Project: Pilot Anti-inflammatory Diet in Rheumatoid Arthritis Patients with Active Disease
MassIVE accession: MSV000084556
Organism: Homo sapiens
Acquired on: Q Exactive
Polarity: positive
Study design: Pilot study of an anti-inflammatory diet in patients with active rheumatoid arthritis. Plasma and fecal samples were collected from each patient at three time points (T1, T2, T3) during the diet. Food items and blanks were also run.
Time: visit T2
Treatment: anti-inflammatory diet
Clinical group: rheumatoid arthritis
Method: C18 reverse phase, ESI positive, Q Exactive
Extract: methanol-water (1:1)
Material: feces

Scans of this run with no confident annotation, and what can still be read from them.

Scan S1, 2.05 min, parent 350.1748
# +++, above 20% of base peak
70.066 [C4H8N+] 84.082 [C5H10N+] 86.097 [C5H12N+] 173.129 [C8H17N2O2+]
# ++, 5-20%
72.081 [C4H10N+] 84.045 [C4H6NO+] 120.081 [C8H10N+] 129.103 [C6H13N2O+] 138.052 150.058 [C5H12NO2S+] 157.097 [C7H13N2O2+] 201.123 [C9H17N2O3+] 253.152 263.139 [C14H19N2O3+ loss of H9NO2S]
Call: Ion C14H28N3O5S+, likely [M+H]+ of C14H27N3O5S; structure open. Class: Carboxylic acids and derivatives.
Chance of each structure for C14H27N3O5S [M+H]+: Ser-Ile-Met, CCC(C)C(NC(=O)C(N)CO)C(=O)NC(CCSC)C(=O)O, p=0.30; Ser-Leu-Met, CSCCC(NC(=O)C(CC(C)C)NC(=O)C(N)CO)C(=O)O, p=0.16; other, p=0.54

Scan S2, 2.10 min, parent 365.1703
# +++, above 20% of base peak
70.066 [C4H8N+] 72.081 [C4H10N+] 84.081 [C5H10N+] 86.097 [C5H12N+] 129.103 [C6H13N2O+] 275.176 [C16H23N2O2+ loss of C2H2O4] 321.181 [C17H25N2O4+ loss of CO2] 365.171 [C18H25N2O6+ (precursor)]
# ++, 5-20%
84.045 [C4H6NO+] 120.081 [C8H10N+] 130.050 [C5H8NO3+] 136.076 [C8H10NO+] 191.118 [C11H15N2O+] 239.150
Call: Ion formula probably C18H25N2O6+. This ion alone may not settle the call.

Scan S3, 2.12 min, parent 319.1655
# +++, above 20% of base peak
84.081 [C5H10N+] 86.097 [C5H12N+] 319.166 [C17H23N2O4+ (precursor)]
# ++, 5-20%
70.066 [C4H8N+] 72.082 [C4H10N+] 110.072 120.082 [C8H10N+] 129.103 [C6H13N2O+] 136.076 [C8H10NO+] 159.113 [C7H15N2O2+] 219.113 [C12H15N2O2+]
# +, below 5%
58.959 174.058 174.132
Call: Ion formula probably C17H23N2O4+.

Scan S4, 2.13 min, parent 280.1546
# +++, above 20% of base peak
180.102 [C10H14NO2+] 280.155 [C15H22NO4+ (precursor)]
# ++, 5-20%
55.055 [C4H7+] 83.050 [C5H7O+] 101.060 [C5H9O2+] 165.066 236.139
# +, below 5%
83.061 84.081 [C5H10N+] 148.075 [C9H10NO+] 149.071 150.055 [C8H8NO2+] 152.071 [C8H10NO2+] 154.086 [C8H12NO2+]
Call: Ion formula probably C15H22NO4+.

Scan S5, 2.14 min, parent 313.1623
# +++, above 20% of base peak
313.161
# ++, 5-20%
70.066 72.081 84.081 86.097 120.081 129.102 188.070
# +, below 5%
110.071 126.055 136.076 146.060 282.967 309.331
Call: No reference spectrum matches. Tentative formulas, best first: C12H21N6O4+ 0.14. Fragments with one fitting formula: 129.102 C6H13N2O+, 126.055 C6H8NO2+, 120.081 C8H10N+, 110.071 C5H8N3+, 86.097 C5H12N+, 84.081 C5H10N+, 72.081 C4H10N+, 70.066 C4H8N+. Often a marker: 120.081 (phenylalanine immonium), 110.071 (histidine immonium), 86.097 (leucine or isoleucine immonium); isomers are possible.

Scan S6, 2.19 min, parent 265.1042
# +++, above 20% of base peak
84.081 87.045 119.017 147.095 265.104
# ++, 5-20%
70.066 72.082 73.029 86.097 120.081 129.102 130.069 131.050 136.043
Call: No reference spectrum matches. Tentative formulas, best first: C10H21N2O2S2+ 0.19. Fragments with one fitting formula: 129.102 C6H13N2O+, 87.045 C4H7O2+, 73.029 C3H5O2+, 70.066 C4H8N+.

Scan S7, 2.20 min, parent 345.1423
# +++, above 20% of base peak
70.066 [C4H8N+] 72.081 [C4H10N+] 84.082 [C5H10N+] 86.097 [C5H12N+] 129.102 [C6H13N2O+] 345.143 [C16H22N2NaO5+ (precursor)]
# ++, 5-20%
84.045 [C4H6NO+] 110.071 120.081 [C8H10N+] 132.102 [C6H14NO2+] 187.145 [C9H19N2O2+] 191.056 [C8H10NNaO3+•] 309.336 327.087
Call: Ion formula probably C16H22N2NaO5+. This ion alone may not settle the call.

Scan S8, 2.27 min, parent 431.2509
# +++, above 20% of base peak
72.082 [C4H10N+] 86.097 [C5H12N+]
# ++, 5-20%
70.066 [C4H8N+] 84.045 [C4H6NO+] 84.081 [C5H10N+] 102.055 [C4H8NO2+] 120.081 [C8H10N+] 129.103 [C6H13N2O+] 157.134 [C8H17N2O+] 173.092 [C7H13N2O3+] 185.128 [C9H17N2O2+] 201.087 [C8H13N2O4+] 231.170 [C11H23N2O3+] 318.106
Call: Tentatively CCC(C)C(N)C(=O)NC(C)C(=O)NC(C(=O)NC(CCC(=O)O)C(=O)O)C(C)C or a related isomer (C19H34N4O7, [M+H]+).

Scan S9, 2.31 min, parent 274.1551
# +++, above 20% of base peak
274.155 [C15H20N3O2+ (precursor)]
# ++, 5-20%
100.076 [C5H10NO+] 108.045 [C6H6NO+] 109.048 130.065 [C9H8N+] 156.011 157.015 158.007 159.010
# +, below 5%
84.081 [C5H10N+] 101.060 [C5H9O2+] 118.087 [C5H12NO2+] 174.103 [C10H12N3+] 204.123
Call: Ion formula probably C15H20N3O2+.

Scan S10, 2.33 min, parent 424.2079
# +++, above 20% of base peak
70.066 [C4H8N+] 72.082 [C4H10N+] 84.081 [C5H10N+] 86.097 [C5H12N+] 129.102 [C6H13N2O+] 132.102 [C6H14NO2+] 136.076 [C8H10NO+]
# ++, 5-20%
84.045 [C4H6NO+] 102.056 [C4H8NO2+] 110.072 [C5H8N3+] 116.071 [C5H10NO2+] 120.081 [C8H10N+] 247.109 [C13H15N2O3+] 265.118 [C13H17N2O4+]
Call: Tentatively Glu-Leu-Tyr, CC(C)CC(NC(=O)C(N)CCC(=O)O)C(=O)NC(Cc1ccc(O)cc1)C(=O)O or a related isomer (C20H29N3O7, [M+H]+). A better scan would help confirm this.

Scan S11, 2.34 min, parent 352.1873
# +++, above 20% of base peak
70.066 [C4H8N+] 72.082 [C4H10N+] 84.081 [C5H10N+] 86.097 [C5H12N+] 120.081 [C8H10N+] 136.076 [C8H10NO+] 159.113 [C7H15N2O2+] 166.086 [C9H12NO2+] 187.108 [C8H15N2O3+] 193.097 [C10H13N2O2+]
# ++, 5-20%
129.103 [C6H13N2O+] 207.114 [C11H15N2O2+] 239.138 253.154
Call: Tentatively Val-Ser-Phe, CC(C)C(N)C(=O)NC(CO)C(=O)NC(Cc1ccccc1)C(=O)O or a related isomer (C17H25N3O5, [M+H]+). Class: Polypeptides.
Chance of each structure for C17H25N3O5 [M+H]+: Val-Ser-Phe, CC(C)C(N)C(=O)NC(CO)C(=O)NC(Cc1ccccc1)C(=O)O, p=0.69; Ser-Val-Phe, CC(C)C(NC(=O)C(N)CO)C(=O)NC(Cc1ccccc1)C(=O)O, p=0.04; other, p=0.27

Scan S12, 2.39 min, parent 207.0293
# +++, above 20% of base peak
137.023 [C7H5O3+ loss of C3H2O2] 161.023 [C9H5O3+ loss of CH2O2] 189.018
# ++, 5-20%
95.013 [C5H3O2+] 161.059 207.029 [C10H7O5+ (precursor)]
# +, below 5%
105.035 119.086 133.029 [C8H5O2+ loss of C2H2O3] 147.081 161.097 165.114 179.035 189.092
Call: Ion C10H7O5+, likely [M+H]+ of C10H6O5; structure open.
Chance of each structure for C10H6O5 [M+H]+: 6-hydroxy-4-oxochromene-3-carboxylic acid, O=C(O)c1coc2ccc(O)cc2c1=O, p=0.41; 7-hydroxy-1,6-benzodioxocine-2,5-dione, O=C1C=CC(=O)Oc2c(O)cccc2O1, p=0.06; other, p=0.53

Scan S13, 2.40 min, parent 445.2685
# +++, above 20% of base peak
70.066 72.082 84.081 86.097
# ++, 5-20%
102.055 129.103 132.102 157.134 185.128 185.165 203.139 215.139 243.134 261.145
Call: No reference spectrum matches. No formula scored well. Fragments with one fitting formula: 157.134 C8H17N2O+, 132.102 C6H14NO2+, 129.103 C6H13N2O+, 102.055 C4H8NO2+, 86.097 C5H12N+, 84.081 C5H10N+. Often a marker: 86.097 (leucine or isoleucine immonium), 84.081 (lysine or pipecolate immonium); isomers are possible.

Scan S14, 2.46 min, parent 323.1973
# +++, above 20% of base peak
84.081 [C5H10N+] 86.097 [C5H12N+] 124.076 [C7H10NO+] 130.087 [C6H12NO2+] 323.197 [C17H27N2O4+ (precursor)]
# ++, 5-20%
70.066 [C4H8N+] 72.081 [C4H10N+] 96.045 [C5H6NO+] 129.102 [C6H13N2O+] 166.086 [C9H12NO2+] 225.124 [C11H17N2O3+ loss of C6H10O]
# +, below 5%
71.086 [C5H11+] 120.081 [C8H10N+] 166.159 [C11H20N+]
Call: Ion formula probably C17H27N2O4+. This spectrum alone may not be enough to confirm it.

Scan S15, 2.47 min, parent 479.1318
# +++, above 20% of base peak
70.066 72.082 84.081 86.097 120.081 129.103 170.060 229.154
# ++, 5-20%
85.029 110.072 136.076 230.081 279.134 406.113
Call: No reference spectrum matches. No formula scored well. Fragments with one fitting formula: 136.076 C8H10NO+, 129.103 C6H13N2O+, 120.081 C8H10N+, 110.072 C5H8N3+, 86.097 C5H12N+, 85.029 C4H5O2+, 84.081 C5H10N+, 70.066 C4H8N+. Often a marker: 120.081 (phenylalanine immonium), 110.072 (histidine immonium), 86.097 (leucine or isoleucine immonium); isomers are possible.

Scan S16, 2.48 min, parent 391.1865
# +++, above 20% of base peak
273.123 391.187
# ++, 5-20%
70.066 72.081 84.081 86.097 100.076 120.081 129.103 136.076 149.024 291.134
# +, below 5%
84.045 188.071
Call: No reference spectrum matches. Tentative formulas, best first: C20H27N2O6+ 0.82. The first would be C20H26N2O6 as [M+H]+. If C20H27N2O6+: main product ions: 291.134 C15H19N2O4+, 273.123 C15H17N2O3+, 188.071 C11H10NO2+, 149.024 C8H5O3+, 136.076 C8H10NO+, 129.103 C6H13N2O+, 120.081 C8H10N+, 100.076 C5H10NO+, 86.097 C5H12N+, 84.081 C5H10N+, 84.045 C4H6NO+, 72.081 C4H10N+, 70.066 C4H8N+.

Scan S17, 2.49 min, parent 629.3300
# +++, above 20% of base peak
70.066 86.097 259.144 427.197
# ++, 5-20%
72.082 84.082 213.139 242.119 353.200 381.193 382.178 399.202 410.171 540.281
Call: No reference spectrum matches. No formula scored well. Fragments with one fitting formula: 86.097 C5H12N+. Often a marker: 86.097 (leucine or isoleucine immonium); isomers are possible.

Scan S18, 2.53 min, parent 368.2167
# +++, above 20% of base peak
84.082 [C5H10N+] 86.097 [C5H12N+] 211.105 [C8H16N2NaO3+] 255.131 324.190 [C14H27N3NaO4+ loss of C2H4O] 368.215 [C16H31N3NaO5+ (precursor)]
# ++, 5-20%
70.066 [C4H8N+] 72.081 [C4H10N+] 84.045 [C4H6NO+] 110.072 [C5H8N3+] 120.081 [C8H10N+] 129.103 [C6H13N2O+] 136.076 [C8H10NO+] 142.048 [C4H9NNaO3+]
Call: Ion C16H31N3NaO5+, likely [M+Na]+ of C16H31N3O5; structure open.

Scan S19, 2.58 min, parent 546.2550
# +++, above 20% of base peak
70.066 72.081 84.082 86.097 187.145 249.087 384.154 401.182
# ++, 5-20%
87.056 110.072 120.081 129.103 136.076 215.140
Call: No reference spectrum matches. No formula scored well. Fragments with one fitting formula: 136.076 C8H10NO+, 129.103 C6H13N2O+, 120.081 C8H10N+, 110.072 C5H8N3+, 87.056 C3H7N2O+, 86.097 C5H12N+, 84.082 C5H10N+, 72.081 C4H10N+, 70.066 C4H8N+. Often a marker: 136.076 (tyrosine immonium), 120.081 (phenylalanine immonium), 110.072 (histidine immonium); isomers are possible.

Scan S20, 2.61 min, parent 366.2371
# +++, above 20% of base peak
86.097 [C5H12N+] 120.081 [C8H10N+] 207.113 253.153 [C11H22N2NaO3+] 366.236 [C17H33N3NaO4+ (precursor)]
# ++, 5-20%
70.066 [C4H8N+] 72.082 [C4H10N+] 84.081 [C5H10N+] 87.056 [C3H7N2O+] 154.084 [C6H13NNaO2+] 162.092 [C10H12NO+] 164.068 [C7H11NNaO2+] 166.087 [C9H12NO2+] 253.120
Call: Ion C17H33N3NaO4+, likely [M+Na]+ of C17H33N3O4; structure open.

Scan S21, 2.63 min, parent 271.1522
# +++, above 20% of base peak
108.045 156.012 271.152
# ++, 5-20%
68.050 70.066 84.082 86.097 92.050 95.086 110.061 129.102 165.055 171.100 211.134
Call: Ion formula probably C17H20NO2+. The selected precursor is its M+1 isotope peak.

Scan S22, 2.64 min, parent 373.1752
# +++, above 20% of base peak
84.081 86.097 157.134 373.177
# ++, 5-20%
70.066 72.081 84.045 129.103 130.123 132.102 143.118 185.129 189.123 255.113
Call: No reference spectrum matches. Tentative formulas, best first: C20H25N2O5+ 0.76. The first would be C20H24N2O5 as [M+H]+. If C20H25N2O5+: fragment formulas: 255.113 C15H15N2O2+, 189.123 C8H17N2O3+, 185.129 C9H17N2O2+, 157.134 C8H17N2O+, 143.118 C7H15N2O+, 132.102 C6H14NO2+, 130.123 C7H16NO+, 129.103 C6H13N2O+, 86.097 C5H12N+, 84.081 C5H10N+, 84.045 C4H6NO+, 72.081 C4H10N+, 70.066 C4H8N+.

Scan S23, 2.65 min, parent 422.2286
# +++, above 20% of base peak
70.066 [C4H8N+] 72.081 [C4H10N+] 84.081 [C5H10N+] 86.097 [C5H12N+] 180.101 [C10H14NO2+] 208.098 [C11H14NO3+] 218.081 [C12H12NO3+] 244.121 [C14H16N2O2+•] 261.124 [C14H17N2O3+] 279.134 [C14H19N2O4+]
# ++, 5-20%
120.081 [C8H10N+] 166.085 263.138 368.194 [C18H28N2O6+•]
Call: Ion formula probably C21H32N3O6+.

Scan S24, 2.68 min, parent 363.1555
# +++, above 20% of base peak
152.071 [C8H10NO2+] 166.086 [C9H12NO2+] 194.081 [C10H12NO3+]
# ++, 5-20%
70.066 [C4H8N+] 84.081 [C5H10N+] 86.097 [C5H12N+] 120.081 [C8H10N+] 136.076 [C8H10NO+] 275.139 [C15H19N2O3+ loss of C3H4O3] 303.134 [C16H19N2O4+ loss of C2H4O2] 317.152 345.146 [C18H21N2O5+ loss of H2O] 363.155 [C18H23N2O6+ (precursor)]
# +, below 5%
108.081 [C7H10N+]
Call: Ion C18H23N2O6+, likely [M+H]+ of C18H22N2O6; structure open.

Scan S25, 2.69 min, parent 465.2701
# +++, above 20% of base peak
70.066 [C4H8N+] 72.082 [C4H10N+] 84.081 [C5H10N+] 86.097 [C5H12N+] 120.081 [C8H10N+] 129.103 [C6H13N2O+]
# ++, 5-20%
84.045 [C4H6NO+] 102.055 [C4H8NO2+] 110.072 [C5H8N3+] 116.071 [C5H10NO2+] 136.076 [C8H10NO+] 140.068 447.330 465.273 [C23H37N4O6+ (precursor)]
Call: Ion formula probably C23H37N4O6+.

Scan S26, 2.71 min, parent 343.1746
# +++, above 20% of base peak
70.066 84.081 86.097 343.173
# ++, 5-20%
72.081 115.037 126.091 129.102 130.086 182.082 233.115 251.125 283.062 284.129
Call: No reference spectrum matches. No formula scored well. Fragments with one fitting formula: 130.086 C6H12NO2+, 129.102 C6H13N2O+, 126.091 C7H12NO+, 86.097 C5H12N+, 84.081 C5H10N+, 72.081 C4H10N+. Often a marker: 86.097 (leucine or isoleucine immonium), 84.081 (lysine or pipecolate immonium); isomers are possible.

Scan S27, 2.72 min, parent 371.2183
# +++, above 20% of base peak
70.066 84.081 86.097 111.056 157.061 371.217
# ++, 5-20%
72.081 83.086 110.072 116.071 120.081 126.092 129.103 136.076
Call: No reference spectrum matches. No formula scored well. Fragments with one fitting formula: 157.061 C6H9N2O3+, 136.076 C8H10NO+, 129.103 C6H13N2O+, 126.092 C7H12NO+, 120.081 C8H10N+, 116.071 C5H10NO2+, 111.056 C5H7N2O+, 110.072 C5H8N3+, 86.097 C5H12N+, 84.081 C5H10N+, 83.086 C6H11+, 72.081 C4H10N+, 70.066 C4H8N+. Often a marker: 120.081 (phenylalanine immonium), 110.072 (histidine immonium), 86.097 (leucine or isoleucine immonium); isomers are possible.

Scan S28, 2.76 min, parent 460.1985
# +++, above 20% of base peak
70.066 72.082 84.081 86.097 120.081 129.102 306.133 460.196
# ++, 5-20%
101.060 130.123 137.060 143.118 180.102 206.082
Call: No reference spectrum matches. No formula scored well. Fragments with one fitting formula: 143.118 C7H15N2O+, 130.123 C7H16NO+, 129.102 C6H13N2O+, 120.081 C8H10N+, 101.060 C5H9O2+, 86.097 C5H12N+, 84.081 C5H10N+, 70.066 C4H8N+. Often a marker: 120.081 (phenylalanine immonium), 86.097 (leucine or isoleucine immonium), 84.081 (lysine or pipecolate immonium); isomers are possible.

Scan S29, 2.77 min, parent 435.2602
# +++, above 20% of base peak
70.066 [C4H8N+] 72.082 [C4H10N+] 84.081 [C5H10N+] 86.097 [C5H12N+] 120.081 [C8H10N+] 129.102 [C6H13N2O+] 322.174 435.259 [C22H35N4O5+ (precursor)]
# ++, 5-20%
84.045 [C4H6NO+] 110.072 [C5H8N3+] 132.102 [C6H14NO2+] 166.086 [C9H12NO2+] 185.166 [C10H21N2O+] 225.122
Call: Ion formula probably C22H35N4O5+. This ion alone may not settle the call.
